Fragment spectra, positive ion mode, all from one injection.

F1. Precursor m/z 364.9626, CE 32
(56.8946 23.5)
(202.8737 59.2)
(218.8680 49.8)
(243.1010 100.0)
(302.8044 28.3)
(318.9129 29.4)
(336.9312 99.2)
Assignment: Reads as inorganic or metal-containing ion. Confidence 0.80. The spectrum may be mixed. RT = 853 s

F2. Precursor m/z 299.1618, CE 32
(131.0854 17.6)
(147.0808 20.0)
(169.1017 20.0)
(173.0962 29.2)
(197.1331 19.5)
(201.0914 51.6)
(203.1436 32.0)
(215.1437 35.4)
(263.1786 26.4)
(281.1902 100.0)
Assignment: Best ion formula, uncertain: C12H28O6P+. This spectrum alone may not be enough to confirm it. RT = 852 s

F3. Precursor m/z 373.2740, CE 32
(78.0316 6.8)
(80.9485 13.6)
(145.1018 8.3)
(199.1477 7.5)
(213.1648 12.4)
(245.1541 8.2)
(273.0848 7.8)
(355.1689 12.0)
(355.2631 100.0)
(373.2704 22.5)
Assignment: Composition C24H37O3+; not identified further. Likely class: Steroids and steroid derivatives. Confidence 1.00. RT = 852 s.
Annotated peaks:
- 145.1018 = C11H13+
- 199.1477 = C15H19+
- 213.1648 = C16H21+
- 245.1541 = C16H21O2+
- 355.2631 = C24H35O2+ (H2O lost)
- 373.2704 = C24H37O3+ (precursor)
Possible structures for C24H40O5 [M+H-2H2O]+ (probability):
- 0.21 cholic acid, CC(CCC(=O)O)C1CCC2C3C(O)CC4CC(O)CCC4(C)C3CC(O)C12C
- 0.79 none of these

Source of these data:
Source: Homo sapiens
Mass spectrometer: Thermo Q Exactive HF-X Orbitrap
Preparation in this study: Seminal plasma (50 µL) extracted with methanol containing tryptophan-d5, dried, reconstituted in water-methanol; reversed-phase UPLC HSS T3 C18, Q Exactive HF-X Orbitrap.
This injection: birth outcome: Not-live birth; material: seminal plasma; clinical group: low semen quality; chromatography: Reversed phase; Acquity UPLC HSS T3 C18 (100 x 2.1mm, 1.8um); seminal quality: LSQ
Dataset: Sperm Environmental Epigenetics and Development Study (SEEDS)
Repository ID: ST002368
